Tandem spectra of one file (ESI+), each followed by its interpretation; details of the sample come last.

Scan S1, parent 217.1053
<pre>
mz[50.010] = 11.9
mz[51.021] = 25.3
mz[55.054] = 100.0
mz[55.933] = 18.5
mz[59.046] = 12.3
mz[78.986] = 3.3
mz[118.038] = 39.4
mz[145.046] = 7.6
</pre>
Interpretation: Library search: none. Formula: undetermined. Mass differences fit C6H10O5 to 55.054. Small ions: 55.054 C4H7+. It comes off at 1.3 min.

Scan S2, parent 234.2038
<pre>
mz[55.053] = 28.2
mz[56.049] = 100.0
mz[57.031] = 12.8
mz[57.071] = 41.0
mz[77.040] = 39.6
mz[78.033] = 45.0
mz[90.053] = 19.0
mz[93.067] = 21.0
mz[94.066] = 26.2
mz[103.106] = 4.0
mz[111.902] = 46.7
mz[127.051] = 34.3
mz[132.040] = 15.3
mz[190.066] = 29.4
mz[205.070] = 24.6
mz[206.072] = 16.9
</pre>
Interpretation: Best ion formula, uncertain: C12H28NO3+. This scan alone may not settle the call. Some main peaks are unassigned, so the spectrum may be mixed. It comes off at 1.4 min.

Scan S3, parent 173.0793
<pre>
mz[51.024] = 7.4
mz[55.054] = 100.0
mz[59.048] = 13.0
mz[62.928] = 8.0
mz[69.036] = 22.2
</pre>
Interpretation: Best ion formula, uncertain: C8H13O4+. This scan alone may not settle the call. It comes off at 1.3 min.
Annotated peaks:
- 51.024 C4H3+
- 55.054 C4H7+
- 59.048 C3H7O+

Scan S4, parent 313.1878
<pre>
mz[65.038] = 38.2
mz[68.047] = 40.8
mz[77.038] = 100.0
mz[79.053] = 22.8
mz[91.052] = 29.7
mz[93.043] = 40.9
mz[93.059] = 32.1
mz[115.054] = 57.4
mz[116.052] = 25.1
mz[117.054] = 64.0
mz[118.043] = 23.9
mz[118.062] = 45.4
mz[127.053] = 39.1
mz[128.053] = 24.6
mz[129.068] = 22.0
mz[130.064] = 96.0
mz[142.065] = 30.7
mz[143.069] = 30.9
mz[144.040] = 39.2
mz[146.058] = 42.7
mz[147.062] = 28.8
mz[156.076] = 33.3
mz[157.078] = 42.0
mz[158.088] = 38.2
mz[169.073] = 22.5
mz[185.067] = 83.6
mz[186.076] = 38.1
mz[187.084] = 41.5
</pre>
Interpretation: Best ion formula, uncertain: C19H25N2O2+. Some main peaks are unassigned, so the spectrum may be mixed. It comes off at 1.6 min.

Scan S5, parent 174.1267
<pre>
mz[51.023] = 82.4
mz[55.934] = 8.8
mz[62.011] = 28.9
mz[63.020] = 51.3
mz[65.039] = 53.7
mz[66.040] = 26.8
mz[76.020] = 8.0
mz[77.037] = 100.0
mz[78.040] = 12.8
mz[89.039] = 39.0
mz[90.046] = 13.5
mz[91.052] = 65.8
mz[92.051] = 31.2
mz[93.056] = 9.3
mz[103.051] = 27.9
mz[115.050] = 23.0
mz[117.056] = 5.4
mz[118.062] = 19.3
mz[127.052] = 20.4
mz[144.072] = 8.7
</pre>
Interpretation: Composition C12H16N+; not identified further. This scan alone may not settle the call. Some main peaks are unassigned, so the spectrum may be mixed. It comes off at 1.3 min.

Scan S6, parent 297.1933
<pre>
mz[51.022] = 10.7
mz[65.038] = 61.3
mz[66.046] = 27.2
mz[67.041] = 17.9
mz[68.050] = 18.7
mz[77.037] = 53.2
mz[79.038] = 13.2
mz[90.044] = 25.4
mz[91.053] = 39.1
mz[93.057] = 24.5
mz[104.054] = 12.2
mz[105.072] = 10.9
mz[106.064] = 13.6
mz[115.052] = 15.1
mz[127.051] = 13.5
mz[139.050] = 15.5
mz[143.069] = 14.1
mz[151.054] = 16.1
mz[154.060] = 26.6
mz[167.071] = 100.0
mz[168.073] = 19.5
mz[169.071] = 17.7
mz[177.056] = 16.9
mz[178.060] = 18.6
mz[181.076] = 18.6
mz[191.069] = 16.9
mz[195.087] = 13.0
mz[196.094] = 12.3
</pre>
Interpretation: Best ion formula, uncertain: C19H25N2O+. This scan alone may not settle the call. Some main peaks are unassigned, so the spectrum may be mixed. It comes off at 1.6 min.

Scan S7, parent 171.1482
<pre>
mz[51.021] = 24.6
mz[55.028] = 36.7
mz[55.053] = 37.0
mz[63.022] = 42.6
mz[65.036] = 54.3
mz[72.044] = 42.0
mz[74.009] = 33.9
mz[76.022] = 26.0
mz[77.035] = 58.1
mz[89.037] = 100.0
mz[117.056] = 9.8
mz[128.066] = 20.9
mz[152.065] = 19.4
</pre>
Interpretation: Ion C9H19N2O+, likely [M+H]+ of C9H18N2O; structure open. This scan alone may not settle the call. It comes off at 1.6 min.
Annotated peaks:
- 51.021 C4H3+
- 55.028 C2H3N2+
- 55.053 C4H7+
- 63.022 C5H3+
- 72.044 C3H6NO+
- 89.037 C7H5+

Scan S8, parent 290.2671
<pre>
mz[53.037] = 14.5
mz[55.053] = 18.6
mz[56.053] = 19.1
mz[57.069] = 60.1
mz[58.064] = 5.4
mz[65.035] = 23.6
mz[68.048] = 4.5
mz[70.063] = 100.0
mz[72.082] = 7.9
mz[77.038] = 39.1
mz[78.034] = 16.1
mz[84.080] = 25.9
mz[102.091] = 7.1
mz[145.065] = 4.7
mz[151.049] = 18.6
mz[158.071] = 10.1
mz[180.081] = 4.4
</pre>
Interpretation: Best ion formula, uncertain: C16H36NO3+. It comes off at 1.7 min.

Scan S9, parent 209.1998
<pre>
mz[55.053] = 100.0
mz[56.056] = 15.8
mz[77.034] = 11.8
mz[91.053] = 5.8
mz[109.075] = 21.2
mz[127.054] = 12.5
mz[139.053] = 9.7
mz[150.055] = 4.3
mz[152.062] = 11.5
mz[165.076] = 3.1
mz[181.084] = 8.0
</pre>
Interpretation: Best ion formula, uncertain: C13H25N2+. It comes off at 1.5 min.
Annotated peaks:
- 55.053 C4H7+
- 91.053 C7H7+
- 109.075 C6H9N2+

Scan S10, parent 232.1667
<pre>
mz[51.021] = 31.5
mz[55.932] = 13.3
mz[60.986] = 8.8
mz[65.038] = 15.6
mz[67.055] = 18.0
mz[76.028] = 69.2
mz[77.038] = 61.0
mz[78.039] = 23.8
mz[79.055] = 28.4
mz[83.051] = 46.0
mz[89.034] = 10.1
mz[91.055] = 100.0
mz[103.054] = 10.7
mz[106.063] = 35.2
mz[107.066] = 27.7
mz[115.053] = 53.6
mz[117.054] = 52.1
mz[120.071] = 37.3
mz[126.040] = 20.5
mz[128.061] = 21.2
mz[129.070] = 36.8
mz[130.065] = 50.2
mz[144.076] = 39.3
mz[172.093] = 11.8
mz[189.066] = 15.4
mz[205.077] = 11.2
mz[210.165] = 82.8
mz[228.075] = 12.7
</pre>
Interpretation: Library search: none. Formula: undetermined. Small ions: 117.054 C5H9O3+, 79.055 C6H7+, 67.055 C5H7+. It comes off at 1.4 min.

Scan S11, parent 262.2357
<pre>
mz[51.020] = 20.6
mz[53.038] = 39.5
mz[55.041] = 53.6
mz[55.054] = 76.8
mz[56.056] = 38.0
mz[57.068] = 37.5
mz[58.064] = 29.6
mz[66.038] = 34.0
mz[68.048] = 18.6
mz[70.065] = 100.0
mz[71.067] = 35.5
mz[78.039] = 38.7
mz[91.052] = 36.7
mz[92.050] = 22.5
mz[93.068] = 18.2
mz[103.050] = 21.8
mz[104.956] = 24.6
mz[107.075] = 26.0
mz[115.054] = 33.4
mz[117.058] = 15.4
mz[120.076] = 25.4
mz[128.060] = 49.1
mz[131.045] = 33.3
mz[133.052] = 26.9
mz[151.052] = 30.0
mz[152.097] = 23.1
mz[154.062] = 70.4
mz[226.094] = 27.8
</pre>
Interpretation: Best ion formula, uncertain: C14H32NO3+. This scan alone may not settle the call. Some main peaks are unassigned, so the spectrum may be mixed. It comes off at 1.4 min.

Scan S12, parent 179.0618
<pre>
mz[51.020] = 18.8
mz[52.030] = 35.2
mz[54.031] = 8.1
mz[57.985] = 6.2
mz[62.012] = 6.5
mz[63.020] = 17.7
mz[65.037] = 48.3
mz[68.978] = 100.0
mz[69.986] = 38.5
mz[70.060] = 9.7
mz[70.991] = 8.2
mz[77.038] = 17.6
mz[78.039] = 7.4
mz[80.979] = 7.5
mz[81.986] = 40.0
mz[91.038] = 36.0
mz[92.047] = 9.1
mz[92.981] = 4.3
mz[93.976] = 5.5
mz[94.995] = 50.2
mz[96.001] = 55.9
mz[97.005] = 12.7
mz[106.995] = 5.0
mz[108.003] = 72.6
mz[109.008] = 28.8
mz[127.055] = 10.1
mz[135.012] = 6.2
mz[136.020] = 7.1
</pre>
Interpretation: Tentatively N,N-dimethyl-1,3-benzothiazol-2-amine, CN(C)c1nc2ccccc2s1 (C9H10N2S, [M+H]+). It comes off at 1.2 min.
Annotated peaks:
- 65.037 C5H5+
- 68.978 C3HS+
- 77.038 C6H5+
- 80.979 C4HS+
- 94.995 C5H3S+
- 136.020 C7H6NS+
Ranked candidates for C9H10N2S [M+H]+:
- N,N-dimethyl-1,3-benzothiazol-2-amine, CN(C)c1nc2ccccc2s1 (0.61)
- none of these (0.39)

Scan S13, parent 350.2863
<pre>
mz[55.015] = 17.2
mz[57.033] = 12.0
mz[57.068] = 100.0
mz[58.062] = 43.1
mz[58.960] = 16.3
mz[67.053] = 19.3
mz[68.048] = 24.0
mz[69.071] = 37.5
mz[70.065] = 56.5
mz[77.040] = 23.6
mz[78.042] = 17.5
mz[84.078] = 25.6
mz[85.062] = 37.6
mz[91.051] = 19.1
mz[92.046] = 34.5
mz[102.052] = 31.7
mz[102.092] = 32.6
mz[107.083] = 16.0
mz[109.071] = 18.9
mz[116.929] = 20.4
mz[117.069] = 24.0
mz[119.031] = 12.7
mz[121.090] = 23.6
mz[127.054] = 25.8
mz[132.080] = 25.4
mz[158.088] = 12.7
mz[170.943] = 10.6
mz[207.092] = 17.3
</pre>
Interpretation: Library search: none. Formula: undetermined. Small ions: 132.080 C9H10N+, 127.054 C10H7+, 70.065 C4H8N+, 69.071 C5H9+, 57.068 C4H9+, 57.033 C3H5O+. It comes off at 1.5 min.

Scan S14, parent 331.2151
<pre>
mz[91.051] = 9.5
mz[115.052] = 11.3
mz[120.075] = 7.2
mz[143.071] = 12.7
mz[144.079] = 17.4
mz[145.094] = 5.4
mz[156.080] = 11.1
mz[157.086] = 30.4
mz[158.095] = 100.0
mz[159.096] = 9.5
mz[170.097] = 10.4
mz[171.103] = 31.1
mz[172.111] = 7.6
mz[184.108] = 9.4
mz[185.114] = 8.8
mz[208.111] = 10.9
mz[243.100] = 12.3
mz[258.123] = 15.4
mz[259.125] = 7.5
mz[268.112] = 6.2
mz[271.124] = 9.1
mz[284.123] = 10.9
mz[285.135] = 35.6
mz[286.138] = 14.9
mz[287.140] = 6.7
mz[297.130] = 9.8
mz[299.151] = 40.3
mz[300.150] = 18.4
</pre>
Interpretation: Tentatively CN1C(=CC2=[N+](C)c3ccccc3C2(C)C)C(C)(C)c2ccccc21 (C23H27N2, [M]+). It comes off at 1.8 min.
Annotated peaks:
- 115.052 C9H7+
- 144.079 C10H10N+
- 156.080 C11H10N+
- 158.095 C11H12N+
- 170.097 C12H12N+
- 172.111 C12H14N+
- 208.111 C15H14N+
Ranked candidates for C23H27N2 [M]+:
- CN1C(=CC2=[N+](C)c3ccccc3C2(C)C)C(C)(C)c2ccccc21 (0.59)
- none of these (0.41)

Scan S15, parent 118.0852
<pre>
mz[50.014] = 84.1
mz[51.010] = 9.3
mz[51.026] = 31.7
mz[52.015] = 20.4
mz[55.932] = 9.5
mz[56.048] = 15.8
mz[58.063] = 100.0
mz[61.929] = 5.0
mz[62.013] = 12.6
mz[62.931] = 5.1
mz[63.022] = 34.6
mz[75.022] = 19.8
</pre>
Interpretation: Best ion formula, uncertain: C5H12NO2+. It comes off at 1.8 min.
Annotated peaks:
- 56.048 C3H6N+
- 58.063 C3H8N+

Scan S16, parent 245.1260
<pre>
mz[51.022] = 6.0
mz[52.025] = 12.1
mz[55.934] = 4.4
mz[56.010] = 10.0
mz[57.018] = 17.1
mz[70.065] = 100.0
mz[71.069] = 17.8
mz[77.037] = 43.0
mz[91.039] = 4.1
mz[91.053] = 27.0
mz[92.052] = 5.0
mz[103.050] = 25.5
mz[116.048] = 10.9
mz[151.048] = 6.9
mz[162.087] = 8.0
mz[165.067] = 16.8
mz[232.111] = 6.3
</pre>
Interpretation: Tentatively cyclo(L-Phe-D-Pro), O=C1NC(Cc2ccccc2)C(=O)N2CCCC12 or a related isomer (C14H16N2O2, [M+H]+). It comes off at 1.3 min.
Annotated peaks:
- 51.022 C4H3+
- 70.065 C4H8N+
- 77.037 C6H5+
- 91.053 C7H7+
- 103.050 C3H7N2O2+
- 116.048 C8H6N+
- 165.067 C8H9N2O2+
Ranked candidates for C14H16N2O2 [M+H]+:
- cyclo(L-Phe-D-Pro), O=C1NC(Cc2ccccc2)C(=O)N2CCCC12 (0.68)
- none of these (0.32)

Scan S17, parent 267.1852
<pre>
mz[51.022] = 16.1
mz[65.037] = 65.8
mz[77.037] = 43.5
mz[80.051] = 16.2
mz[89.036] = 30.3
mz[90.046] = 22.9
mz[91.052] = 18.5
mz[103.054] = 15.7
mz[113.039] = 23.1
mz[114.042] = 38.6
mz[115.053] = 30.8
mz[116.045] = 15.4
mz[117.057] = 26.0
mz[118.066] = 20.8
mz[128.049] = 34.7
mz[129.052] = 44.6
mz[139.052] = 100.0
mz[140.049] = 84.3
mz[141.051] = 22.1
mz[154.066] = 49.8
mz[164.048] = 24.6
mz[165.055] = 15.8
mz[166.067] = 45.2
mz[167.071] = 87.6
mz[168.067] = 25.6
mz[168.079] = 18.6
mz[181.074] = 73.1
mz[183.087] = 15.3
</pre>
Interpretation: Reads as calcium adduct ion (CaC14H29NO+). It comes off at 1.7 min.

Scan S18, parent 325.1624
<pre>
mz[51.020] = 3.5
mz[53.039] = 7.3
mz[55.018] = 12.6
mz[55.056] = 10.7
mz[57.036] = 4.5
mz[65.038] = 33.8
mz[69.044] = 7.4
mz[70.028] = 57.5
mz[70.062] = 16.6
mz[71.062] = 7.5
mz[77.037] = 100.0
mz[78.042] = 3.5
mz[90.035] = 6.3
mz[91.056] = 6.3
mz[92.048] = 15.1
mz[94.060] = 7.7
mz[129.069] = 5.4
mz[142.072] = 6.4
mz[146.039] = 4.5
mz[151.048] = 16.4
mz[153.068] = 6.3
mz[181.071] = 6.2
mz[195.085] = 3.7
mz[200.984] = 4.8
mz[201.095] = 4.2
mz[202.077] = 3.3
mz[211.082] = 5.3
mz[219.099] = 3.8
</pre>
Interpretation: Best ion formula, uncertain: C18H21N4O2+. This scan alone may not settle the call. It comes off at 1.5 min.
Annotated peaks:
- 53.039 C4H5+
- 55.018 C3H3O+
- 65.038 C5H5+
- 69.044 C3H5N2+
- 70.028 C3H4NO+
- 71.062 C3H7N2+
- 77.037 C6H5+
- 91.056 C7H7+
- 92.048 C6H6N+
- 129.069 C10H9+
- 153.068 C12H9+
- 181.071 C7H9N4O2+

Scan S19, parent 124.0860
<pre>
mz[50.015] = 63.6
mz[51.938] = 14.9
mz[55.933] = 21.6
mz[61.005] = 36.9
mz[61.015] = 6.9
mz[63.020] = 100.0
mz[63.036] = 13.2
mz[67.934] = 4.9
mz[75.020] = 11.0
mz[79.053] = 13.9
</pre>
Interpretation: Reads as inorganic or metal-containing ion. This scan alone may not settle the call. It comes off at 1.5 min.

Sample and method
Source: Antarctic bacteria
Mass spectrometer: Agilent QTOF
Medium: ES
Dataset: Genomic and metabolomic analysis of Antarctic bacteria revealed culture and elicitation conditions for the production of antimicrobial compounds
